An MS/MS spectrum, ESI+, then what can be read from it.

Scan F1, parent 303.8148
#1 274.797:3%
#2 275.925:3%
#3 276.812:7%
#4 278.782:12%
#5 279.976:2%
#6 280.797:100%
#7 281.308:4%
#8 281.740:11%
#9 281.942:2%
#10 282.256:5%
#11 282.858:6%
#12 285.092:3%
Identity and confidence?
Reads as inorganic or metal-containing ion. (p = 0.65). RT = 18.8 min

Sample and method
Species: Fungi
MS platform: amaZon X
Preparation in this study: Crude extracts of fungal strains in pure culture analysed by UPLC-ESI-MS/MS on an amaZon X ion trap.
Material: crude extract of pure fungal culture
Setting: root endosphere isolate
Method: UPLC-ESI-MS/MS, amaZon X
Study: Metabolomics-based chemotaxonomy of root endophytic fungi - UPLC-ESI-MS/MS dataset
Keywords: Endophytes, Fungi
MassIVE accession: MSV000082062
